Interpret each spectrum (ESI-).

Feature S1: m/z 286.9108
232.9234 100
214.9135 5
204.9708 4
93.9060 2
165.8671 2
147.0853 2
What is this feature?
Likely metal adduct ion. Retention 2.5 min. Energy setting: 30.

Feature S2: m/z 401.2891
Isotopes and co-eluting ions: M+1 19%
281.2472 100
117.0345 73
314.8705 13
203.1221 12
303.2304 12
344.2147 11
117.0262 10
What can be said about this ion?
Composition C22H41O6-; not identified further. A better scan would help confirm this. Retention 2.7 min. Energy setting: 30.
Assigned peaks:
- 117.0345 C8H5O-
- 281.2472 C18H33O2- (loss of C4H8O4)

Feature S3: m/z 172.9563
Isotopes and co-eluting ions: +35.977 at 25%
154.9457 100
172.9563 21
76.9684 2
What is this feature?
Best ion formula, uncertain: C7H3Cl2O-. Possibly formed in the source. Retention 2.4 min. Energy setting: 30.

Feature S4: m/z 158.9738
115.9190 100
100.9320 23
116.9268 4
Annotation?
Likely inorganic or metal-containing ion. Retention 2.7 min. Energy setting: 30.

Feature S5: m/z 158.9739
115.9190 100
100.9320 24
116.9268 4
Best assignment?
Likely inorganic or metal-containing ion. Retention 2.5 min. Energy setting: 30.

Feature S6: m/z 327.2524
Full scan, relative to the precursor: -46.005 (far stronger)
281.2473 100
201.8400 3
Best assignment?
Best ion formula, uncertain: C19H35O4-. Retention 2.6 min. Energy setting: 30.
Assigned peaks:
- 281.2473 C18H33O2- (loss of CH2O2)

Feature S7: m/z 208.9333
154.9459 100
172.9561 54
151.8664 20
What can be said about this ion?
C7H4Cl3O-; most likely C7H5Cl3O as [M-H]-. No structure assigned. A better scan would help confirm this. Retention 2.4 min. Energy setting: 30.
Assigned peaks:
- 172.9561 C7H3Cl2O- (loss of HCl)

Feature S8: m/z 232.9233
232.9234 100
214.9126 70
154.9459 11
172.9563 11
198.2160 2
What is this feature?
Likely inorganic or metal-containing ion. Retention 2.7 min. Energy setting: 30.

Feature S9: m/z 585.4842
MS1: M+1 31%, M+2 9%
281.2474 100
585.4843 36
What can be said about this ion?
Likely FAHFA 36:1, CCCCCCCCC=CCCCCCCCC(=O)OC(CCCCCCCCC)CCCCCCCC(=O)O or a close isomer (C36H68O4, [M+Na-2H]-). This ion alone may not settle the call. Retention 2.6 min. Energy setting: 30.
Assigned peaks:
- 281.2474 C18H33O2-
- 585.4843 C36H66NaO4- precursor

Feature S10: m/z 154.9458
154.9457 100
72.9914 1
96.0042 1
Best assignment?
Best ion formula, uncertain: C7HCl2-. Possibly formed in the source. Retention 2.5 min. Energy setting: 30.

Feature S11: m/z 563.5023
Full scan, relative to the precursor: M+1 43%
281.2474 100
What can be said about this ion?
Composition C36H67O4-; not identified further. A better scan would help confirm this. Retention 2.5 min. Energy setting: 30.
Assigned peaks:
- 281.2474 C18H33O2-

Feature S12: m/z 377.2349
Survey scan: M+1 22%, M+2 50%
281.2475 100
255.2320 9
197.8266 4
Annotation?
Best ion formula, uncertain: C19H37O5S-. A better scan would help confirm this. Retention 2.7 min. Energy setting: 30.
Structure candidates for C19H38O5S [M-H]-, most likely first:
- 1-methoxy-1-oxooctadecane-2-sulfonic acid, CCCCCCCCCCCCCCCCC(C(=O)OC)S(=O)(=O)O 0.15
- 18-methoxy-18-oxooctadecane-9-sulfonic acid, CCCCCCCCC(CCCCCCCCC(=O)OC)S(=O)(=O)O 0.04
- not listed 0.81
Assigned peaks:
- 255.2320 C16H31O2- (loss of C3H6O3S)
- 281.2475 C18H33O2- (loss of CH4O3S)

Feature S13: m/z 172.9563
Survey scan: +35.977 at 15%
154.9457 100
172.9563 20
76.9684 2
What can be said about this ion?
Best ion formula, uncertain: C7H3Cl2O-. Possibly formed in the source. Retention 2.7 min. Energy setting: 30.

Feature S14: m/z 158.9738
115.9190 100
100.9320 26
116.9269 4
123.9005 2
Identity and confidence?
Likely inorganic or metal-containing ion. Retention 2.5 min. Energy setting: 30.

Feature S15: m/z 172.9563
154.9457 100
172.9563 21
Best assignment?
Best ion formula, uncertain: C7H3Cl2O-. Possibly formed in the source. Retention 2.7 min. Energy setting: 30.

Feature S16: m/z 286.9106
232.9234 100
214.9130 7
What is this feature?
Likely metal adduct ion. Retention 2.4 min. Energy setting: 30.

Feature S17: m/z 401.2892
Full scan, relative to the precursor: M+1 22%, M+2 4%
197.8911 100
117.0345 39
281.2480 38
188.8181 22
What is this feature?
Composition C22H41O6-; not identified further. A better scan would help confirm this. Some main peaks are unassigned, so the spectrum may be mixed. Retention 2.8 min. Energy setting: 30.

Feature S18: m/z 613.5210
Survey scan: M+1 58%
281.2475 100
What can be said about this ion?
Best ion formula, uncertain: C37H71O6-. Retention 2.6 min. Energy setting: 30.

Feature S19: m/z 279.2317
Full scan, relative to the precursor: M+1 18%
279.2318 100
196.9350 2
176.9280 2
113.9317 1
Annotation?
Best ion formula, uncertain: C18H31O2-. A better scan would help confirm this. Retention 2.5 min. Energy setting: 30.

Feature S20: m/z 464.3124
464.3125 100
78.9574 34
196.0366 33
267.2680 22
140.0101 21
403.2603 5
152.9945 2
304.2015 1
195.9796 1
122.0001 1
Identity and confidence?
Composition C23H47NO6P-; not identified further. Retention 2.6 min. Energy setting: 30.
Assigned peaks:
- 140.0101 C2H7NO4P-
- 152.9945 C3H6O5P-
- 196.0366 C5H11NO5P-
- 267.2680 C18H35O- (loss of C5H12NO5P)
- 403.2603 C21H40O5P- (loss of C2H7NO)
- 464.3125 C23H47NO6P- precursor

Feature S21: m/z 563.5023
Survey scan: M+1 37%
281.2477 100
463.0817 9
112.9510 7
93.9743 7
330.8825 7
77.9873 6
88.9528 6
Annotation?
Best ion formula, uncertain: C36H67O4-. Retention 2.6 min. Energy setting: 30.
Assigned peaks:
- 281.2477 C18H33O2-

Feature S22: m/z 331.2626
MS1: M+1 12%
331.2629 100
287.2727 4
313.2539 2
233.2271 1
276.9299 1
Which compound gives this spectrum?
C22H35O2-; most likely C22H36O2 as [M-H]-. No structure assigned. Retention 2.6 min. Energy setting: 30.
Assigned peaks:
- 233.2271 C17H29- (loss of C5H6O2)
- 287.2727 C21H35- (loss of CO2)
- 331.2629 C22H35O2- precursor

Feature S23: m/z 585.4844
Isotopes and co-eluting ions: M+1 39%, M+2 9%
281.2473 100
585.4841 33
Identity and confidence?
Likely FAHFA 36:1, CCCCCCCCC=CCCCCCCCC(=O)OC(CCCCCCCCC)CCCCCCCC(=O)O or a close isomer (C36H68O4, [M+Na-2H]-). This ion alone may not settle the call. Retention 2.5 min. Energy setting: 30.
Assigned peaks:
- 281.2473 C18H33O2-
- 585.4841 C36H66NaO4- precursor

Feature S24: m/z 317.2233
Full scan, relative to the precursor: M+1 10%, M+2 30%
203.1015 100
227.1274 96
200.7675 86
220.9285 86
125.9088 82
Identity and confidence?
Best ion formula, uncertain: C18H34ClO2-. This ion alone may not settle the call. Some main peaks are unassigned, so the spectrum may be mixed. Retention 2.5 min. Energy setting: 30.

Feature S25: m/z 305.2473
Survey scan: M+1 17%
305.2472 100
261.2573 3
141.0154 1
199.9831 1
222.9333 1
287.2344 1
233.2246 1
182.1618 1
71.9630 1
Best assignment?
Composition C20H33O2-; not identified further. A better scan would help confirm this. Retention 2.4 min. Energy setting: 30.

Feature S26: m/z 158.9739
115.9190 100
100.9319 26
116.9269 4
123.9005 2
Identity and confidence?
Likely inorganic or metal-containing ion. Retention 2.4 min. Energy setting: 30.

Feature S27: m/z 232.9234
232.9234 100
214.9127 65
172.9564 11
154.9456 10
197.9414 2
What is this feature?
Likely inorganic or metal-containing ion. Retention 2.5 min. Energy setting: 30.

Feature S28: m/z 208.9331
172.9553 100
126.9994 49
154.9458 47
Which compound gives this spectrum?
Composition C7H4Cl3O-; not identified further. A better scan would help confirm this. Retention 2.7 min. Energy setting: 30.
Assigned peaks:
- 172.9553 C7H3Cl2O- (loss of HCl)

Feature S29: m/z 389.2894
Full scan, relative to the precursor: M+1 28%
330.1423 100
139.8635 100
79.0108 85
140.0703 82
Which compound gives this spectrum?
Best ion formula, uncertain: C21H41O6-. A better scan would help confirm this. Some main peaks are unassigned, so the spectrum may be mixed. Retention 2.5 min. Energy setting: 30.

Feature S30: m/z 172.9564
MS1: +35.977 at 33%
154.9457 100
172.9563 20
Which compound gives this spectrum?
Best ion formula, uncertain: C7H3Cl2O-. Possibly formed in the source. Retention 2.5 min. Energy setting: 30.

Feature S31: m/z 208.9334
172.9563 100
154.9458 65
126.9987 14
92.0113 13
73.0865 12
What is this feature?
C7H4Cl3O-; most likely C7H5Cl3O as [M-H]-. No structure assigned. Retention 2.4 min. Energy setting: 30.
Assigned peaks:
- 172.9563 C7H3Cl2O- (loss of HCl)

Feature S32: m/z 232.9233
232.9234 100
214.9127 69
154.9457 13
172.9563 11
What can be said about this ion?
Likely inorganic or metal-containing ion. Retention 2.4 min. Energy setting: 30.

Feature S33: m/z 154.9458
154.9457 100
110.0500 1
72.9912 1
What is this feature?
Best ion formula, uncertain: C7HCl2-. Possibly formed in the source. Retention 2.5 min. Energy setting: 30.

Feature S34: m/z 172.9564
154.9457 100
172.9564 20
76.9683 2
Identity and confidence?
Best ion formula, uncertain: C7H3Cl2O-. Possibly formed in the source. Retention 2.7 min. Energy setting: 30.

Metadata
Species: Homo sapiens
MS platform: Thermo Q Exactive Plus Orbitrap
Method: CSH, negative mode
Material: jejunum lumen supernatant
Time: time point 12
Run details: factor: Time point 12
Dataset: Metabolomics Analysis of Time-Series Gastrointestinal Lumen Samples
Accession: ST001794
